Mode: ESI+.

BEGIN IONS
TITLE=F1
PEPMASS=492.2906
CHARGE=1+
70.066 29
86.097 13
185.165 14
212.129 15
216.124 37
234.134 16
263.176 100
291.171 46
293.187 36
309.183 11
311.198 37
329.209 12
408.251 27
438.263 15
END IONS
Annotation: C22H42N3O9+; most likely C22H41N3O9 as [M+H]+. No structure assigned. Estimated probability 0.79. RT 7.1 min.
Candidates for C22H41N3O9 [M+H]+, with the chance of each: CC(C)CC(NC(=O)C(NCC(=O)C(O)C(O)C(O)CO)C(C)C)C(=O)NC(C(=O)O)C(C)C (in silico) (12%) | none of these (88%)

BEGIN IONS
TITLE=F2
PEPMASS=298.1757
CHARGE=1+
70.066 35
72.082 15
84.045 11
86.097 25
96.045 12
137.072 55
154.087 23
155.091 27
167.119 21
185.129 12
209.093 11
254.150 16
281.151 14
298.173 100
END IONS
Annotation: Mass differences fit NH3 to 281.151. By mass alone: 167.119 C9H15N2O+, 154.087 C8H12NO2+, 137.072 C7H9N2O+, 96.045 C5H6NO+, 86.097 C5H12N+, 84.045 C4H6NO+, 72.082 C4H10N+, 70.066 C4H8N+. Often a marker: 86.097 (leucine or isoleucine immonium), 84.045 (glutamate or glutamine fragment), 70.066 (proline immonium); isomers are possible. RT 7.0 min.

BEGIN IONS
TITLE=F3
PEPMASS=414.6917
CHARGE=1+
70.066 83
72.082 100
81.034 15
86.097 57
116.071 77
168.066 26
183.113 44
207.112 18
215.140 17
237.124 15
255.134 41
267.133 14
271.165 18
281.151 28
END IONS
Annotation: By mass alone: 168.066 C8H10NO3+, 116.071 C5H10NO2+, 86.097 C5H12N+, 81.034 C5H5O+, 72.082 C4H10N+, 70.066 C4H8N+. Often a marker: 86.097 (leucine or isoleucine immonium), 70.066 (proline immonium); isomers are possible. RT 7.1 min.

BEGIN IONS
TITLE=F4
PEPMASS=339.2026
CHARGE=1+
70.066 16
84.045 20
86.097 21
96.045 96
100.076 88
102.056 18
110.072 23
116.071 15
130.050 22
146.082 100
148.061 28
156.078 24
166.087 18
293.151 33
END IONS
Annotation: Ion formula probably C16H27N4O4+. Estimated probability 0.56. RT 7.0 min.

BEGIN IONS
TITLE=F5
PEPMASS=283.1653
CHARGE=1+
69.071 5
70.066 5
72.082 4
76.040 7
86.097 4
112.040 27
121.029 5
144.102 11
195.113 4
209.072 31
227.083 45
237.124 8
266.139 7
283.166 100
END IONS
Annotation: Ion formula probably C14H23N2O4+. This scan alone may not settle the call. RT 7.1 min.

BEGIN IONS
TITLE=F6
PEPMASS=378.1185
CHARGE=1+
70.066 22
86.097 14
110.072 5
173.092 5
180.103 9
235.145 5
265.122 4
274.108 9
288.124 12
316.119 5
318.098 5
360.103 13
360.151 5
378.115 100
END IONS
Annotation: Mass differences fit C2H4O2 to 318.098. By mass alone: 173.092 C7H13N2O3+, 110.072 C5H8N3+, 86.097 C5H12N+, 70.066 C4H8N+. Often a marker: 110.072 (histidine immonium), 86.097 (leucine or isoleucine immonium), 70.066 (proline immonium); isomers are possible. RT 7.0 min.

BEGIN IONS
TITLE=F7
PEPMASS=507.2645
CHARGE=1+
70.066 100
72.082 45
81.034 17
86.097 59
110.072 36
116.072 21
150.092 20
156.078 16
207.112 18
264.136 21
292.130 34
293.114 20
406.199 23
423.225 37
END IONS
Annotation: By mass alone: 150.092 C9H12NO+, 116.072 C5H10NO2+, 110.072 C5H8N3+, 86.097 C5H12N+, 81.034 C5H5O+, 72.082 C4H10N+, 70.066 C4H8N+. Often a marker: 110.072 (histidine immonium), 86.097 (leucine or isoleucine immonium), 70.066 (proline immonium); isomers are possible. RT 7.1 min.

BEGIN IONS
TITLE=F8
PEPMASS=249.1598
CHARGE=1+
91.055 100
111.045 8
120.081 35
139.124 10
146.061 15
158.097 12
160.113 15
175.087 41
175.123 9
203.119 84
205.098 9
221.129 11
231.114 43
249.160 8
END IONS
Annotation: Mass differences fit C2H4 to 221.129, C2H6O to 203.119, C3H9NO2 to 158.097. By mass alone: 160.113 C11H14N+, 158.097 C11H12N+, 139.124 C8H15N2+, 120.081 C8H10N+, 111.045 C6H7O2+, 91.055 C7H7+. Often a marker: 120.081 (phenylalanine immonium), 91.055 (benzyl or tropylium); isomers are possible. RT 7.1 min.

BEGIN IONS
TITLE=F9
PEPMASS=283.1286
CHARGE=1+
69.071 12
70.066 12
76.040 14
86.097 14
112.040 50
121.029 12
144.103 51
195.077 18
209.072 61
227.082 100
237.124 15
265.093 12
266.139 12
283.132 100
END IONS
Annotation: Ion formula C13H19N2O5+; adduct and structure open. Estimated probability 0.99. RT 7.1 min.

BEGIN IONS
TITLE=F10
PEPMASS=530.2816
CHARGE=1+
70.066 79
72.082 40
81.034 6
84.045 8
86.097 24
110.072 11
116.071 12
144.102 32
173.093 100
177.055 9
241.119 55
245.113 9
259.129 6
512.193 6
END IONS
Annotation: Candidate ion formulas, none certain: C23H40N5O9+ (97% of fragment height). By mass alone: 173.093 C7H13N2O3+, 144.102 C7H14NO2+, 116.071 C5H10NO2+, 110.072 C5H8N3+, 86.097 C5H12N+, 84.045 C4H6NO+, 72.082 C4H10N+, 70.066 C4H8N+. Often a marker: 86.097 (leucine or isoleucine immonium), 70.066 (proline immonium); isomers are possible. RT 7.2 min.

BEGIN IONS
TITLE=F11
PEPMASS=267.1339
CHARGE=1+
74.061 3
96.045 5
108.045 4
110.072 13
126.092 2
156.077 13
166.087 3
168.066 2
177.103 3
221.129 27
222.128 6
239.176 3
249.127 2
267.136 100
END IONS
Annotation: C13H19N2O4+; most likely C13H18N2O4 as [M+H]+. No structure assigned. Likely class: Carboxylic acids and derivatives. Estimated probability 0.81. RT 7.1 min.

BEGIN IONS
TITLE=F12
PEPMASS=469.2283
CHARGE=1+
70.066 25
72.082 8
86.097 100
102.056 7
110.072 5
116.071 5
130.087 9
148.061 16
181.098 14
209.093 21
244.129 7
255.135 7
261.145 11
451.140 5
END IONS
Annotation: C21H33N4O8+; most likely C21H32N4O8 as [M+H]+. No structure assigned. Estimated probability 0.76. RT 7.1 min.

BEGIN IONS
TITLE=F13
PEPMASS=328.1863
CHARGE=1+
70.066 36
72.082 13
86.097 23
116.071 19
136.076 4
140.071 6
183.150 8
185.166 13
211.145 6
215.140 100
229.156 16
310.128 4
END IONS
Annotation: Ion formula probably C15H26N3O5+. This ion alone may not settle the call. Estimated probability 0.76. RT 7.1 min.

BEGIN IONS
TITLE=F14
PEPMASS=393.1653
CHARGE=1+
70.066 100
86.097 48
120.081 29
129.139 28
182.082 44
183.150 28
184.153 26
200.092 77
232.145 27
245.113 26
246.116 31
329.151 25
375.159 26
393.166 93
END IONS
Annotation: C19H25N2O7+; most likely C19H24N2O7 as [M+H]+. No structure assigned. Likely class: Carboxylic acids and derivatives. Estimated probability 0.79. RT 7.1 min.

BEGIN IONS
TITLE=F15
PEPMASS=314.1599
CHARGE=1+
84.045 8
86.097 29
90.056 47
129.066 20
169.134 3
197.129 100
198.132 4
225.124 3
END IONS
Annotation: Candidate ion formulas, none certain: C16H20N5O2+ (81% of fragment height). By mass alone: 129.066 C5H9N2O2+, 90.056 C3H8NO2+, 86.097 C5H12N+, 84.045 C4H6NO+. Often a marker: 86.097 (leucine or isoleucine immonium); isomers are possible. RT 7.2 min.

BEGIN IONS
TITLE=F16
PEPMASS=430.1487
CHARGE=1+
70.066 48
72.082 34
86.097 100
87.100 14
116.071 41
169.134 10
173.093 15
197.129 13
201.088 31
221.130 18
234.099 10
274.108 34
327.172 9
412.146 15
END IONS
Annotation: Candidate ion formulas, none certain: C21H21N5NaO4+ (81% of fragment height); C14H28N3O10S+ (84% of fragment height). By mass alone: 173.093 C7H13N2O3+, 116.071 C5H10NO2+, 86.097 C5H12N+, 72.082 C4H10N+, 70.066 C4H8N+. Often a marker: 86.097 (leucine or isoleucine immonium), 70.066 (proline immonium); isomers are possible. RT 7.1 min.

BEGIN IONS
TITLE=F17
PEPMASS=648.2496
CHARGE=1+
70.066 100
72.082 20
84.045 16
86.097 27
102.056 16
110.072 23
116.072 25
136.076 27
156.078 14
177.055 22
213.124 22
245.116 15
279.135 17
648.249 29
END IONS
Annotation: Candidate ion formulas, none certain: C41H34N3O5+ (96% of fragment height). By mass alone: 136.076 C8H10NO+, 116.072 C5H10NO2+, 110.072 C5H8N3+, 102.056 C4H8NO2+, 86.097 C5H12N+, 84.045 C4H6NO+, 72.082 C4H10N+, 70.066 C4H8N+. Often a marker: 136.076 (tyrosine immonium), 110.072 (histidine immonium), 86.097 (leucine or isoleucine immonium); isomers are possible. RT 7.1 min.

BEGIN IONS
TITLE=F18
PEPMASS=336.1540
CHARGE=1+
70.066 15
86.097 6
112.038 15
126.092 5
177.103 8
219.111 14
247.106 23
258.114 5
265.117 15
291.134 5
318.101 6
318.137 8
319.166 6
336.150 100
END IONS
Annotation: Mass differences fit CH3NO to 291.134. By mass alone: 126.092 C7H12NO+, 86.097 C5H12N+, 70.066 C4H8N+. Often a marker: 86.097 (leucine or isoleucine immonium), 70.066 (proline immonium); isomers are possible. RT 7.1 min.

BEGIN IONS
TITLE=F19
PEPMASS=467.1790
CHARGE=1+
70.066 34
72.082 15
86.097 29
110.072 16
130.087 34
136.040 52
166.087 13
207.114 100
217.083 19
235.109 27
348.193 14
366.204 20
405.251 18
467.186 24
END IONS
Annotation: By mass alone: 130.087 C6H12NO2+, 110.072 C5H8N3+, 86.097 C5H12N+, 72.082 C4H10N+, 70.066 C4H8N+. Often a marker: 110.072 (histidine immonium), 86.097 (leucine or isoleucine immonium), 70.066 (proline immonium); isomers are possible. RT 7.1 min.

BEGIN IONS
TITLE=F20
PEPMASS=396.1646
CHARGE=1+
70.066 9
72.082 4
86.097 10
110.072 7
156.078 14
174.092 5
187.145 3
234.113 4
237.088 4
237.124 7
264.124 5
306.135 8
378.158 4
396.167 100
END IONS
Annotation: Mass differences fit C5H8O4 to 264.124, C6H10O5 to 234.113. By mass alone: 156.078 C6H10N3O2+, 110.072 C5H8N3+, 86.097 C5H12N+, 72.082 C4H10N+, 70.066 C4H8N+. Often a marker: 110.072 (histidine immonium), 86.097 (leucine or isoleucine immonium), 70.066 (proline immonium); isomers are possible. RT 7.0 min.

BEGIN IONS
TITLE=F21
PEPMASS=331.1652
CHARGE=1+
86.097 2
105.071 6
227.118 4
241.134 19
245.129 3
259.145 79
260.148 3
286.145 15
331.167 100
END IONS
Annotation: Candidate ion formulas, none certain: C18H23N2O4+ (87% of fragment height). Top candidate: [M+H]+ of C18H22N2O4. Mass differences fit CH3NO to 286.145. By mass alone: 105.071 C8H9+. RT 7.2 min.

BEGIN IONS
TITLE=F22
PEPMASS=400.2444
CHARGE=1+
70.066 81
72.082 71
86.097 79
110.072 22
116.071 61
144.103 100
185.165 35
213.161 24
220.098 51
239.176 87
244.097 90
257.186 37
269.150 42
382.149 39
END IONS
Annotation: Ion formula probably C19H34N3O6+. Estimated probability 0.56. RT 7.0 min.

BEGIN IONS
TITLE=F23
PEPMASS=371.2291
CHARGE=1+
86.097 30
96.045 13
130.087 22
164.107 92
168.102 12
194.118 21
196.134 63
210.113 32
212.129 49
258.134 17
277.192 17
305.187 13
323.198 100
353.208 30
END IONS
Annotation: Candidate ion formulas, none certain: C17H31N4O5+ (88% of fragment height). By mass alone: 164.107 C10H14NO+, 130.087 C6H12NO2+, 96.045 C5H6NO+, 86.097 C5H12N+. Often a marker: 86.097 (leucine or isoleucine immonium); isomers are possible. RT 7.1 min.

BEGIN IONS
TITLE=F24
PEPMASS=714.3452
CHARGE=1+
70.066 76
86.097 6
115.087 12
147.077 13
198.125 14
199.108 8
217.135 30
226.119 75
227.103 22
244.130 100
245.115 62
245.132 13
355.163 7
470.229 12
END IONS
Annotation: By mass alone: 147.077 C5H11N2O3+, 115.087 C5H11N2O+, 86.097 C5H12N+, 70.066 C4H8N+. Often a marker: 70.066 (proline immonium); isomers are possible. RT 7.2 min.

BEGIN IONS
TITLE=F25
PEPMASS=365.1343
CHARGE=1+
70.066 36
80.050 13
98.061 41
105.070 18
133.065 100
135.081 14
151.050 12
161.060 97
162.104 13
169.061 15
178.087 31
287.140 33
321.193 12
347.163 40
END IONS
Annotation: C17H21N2O7+; most likely C17H20N2O7 as [M+H]+. No structure assigned. Estimated probability 0.83. RT 7.2 min.

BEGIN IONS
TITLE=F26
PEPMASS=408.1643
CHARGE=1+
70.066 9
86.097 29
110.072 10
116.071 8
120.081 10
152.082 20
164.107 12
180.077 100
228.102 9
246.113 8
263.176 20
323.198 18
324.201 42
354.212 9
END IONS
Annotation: By mass alone: 164.107 C10H14NO+, 152.082 C7H10N3O+, 120.081 C8H10N+, 116.071 C5H10NO2+, 110.072 C5H8N3+, 86.097 C5H12N+, 70.066 C4H8N+. Often a marker: 86.097 (leucine or isoleucine immonium); isomers are possible. RT 7.2 min.

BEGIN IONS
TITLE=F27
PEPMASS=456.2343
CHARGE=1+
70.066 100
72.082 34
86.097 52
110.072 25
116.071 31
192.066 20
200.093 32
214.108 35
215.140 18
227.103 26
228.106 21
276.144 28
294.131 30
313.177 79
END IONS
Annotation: Ion formula probably C21H34N3O8+. Estimated probability 0.54. RT 7.1 min.

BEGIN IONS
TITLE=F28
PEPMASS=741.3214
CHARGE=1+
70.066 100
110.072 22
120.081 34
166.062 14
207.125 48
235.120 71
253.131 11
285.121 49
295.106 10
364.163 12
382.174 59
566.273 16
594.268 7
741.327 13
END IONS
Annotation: By mass alone: 120.081 C8H10N+, 110.072 C5H8N3+, 70.066 C4H8N+. Often a marker: 120.081 (phenylalanine immonium), 110.072 (histidine immonium), 70.066 (proline immonium); isomers are possible. RT 7.1 min.

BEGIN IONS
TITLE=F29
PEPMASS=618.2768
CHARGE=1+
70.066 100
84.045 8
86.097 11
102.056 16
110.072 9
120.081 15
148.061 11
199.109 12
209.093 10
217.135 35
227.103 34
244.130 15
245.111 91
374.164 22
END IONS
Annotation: By mass alone: 148.061 C5H10NO4+, 120.081 C8H10N+, 110.072 C5H8N3+, 102.056 C4H8NO2+, 86.097 C5H12N+, 84.045 C4H6NO+, 70.066 C4H8N+. Often a marker: 70.066 (proline immonium); isomers are possible. RT 7.1 min.

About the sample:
Source given for the study: cereal vinegar sediment (food)
Instrument: Q Exactive HF-X
Extract: 80% methanol
Method: positive mode, HSS T3, Q Exactive HF-X
Material: cereal vinegar sediment
Study: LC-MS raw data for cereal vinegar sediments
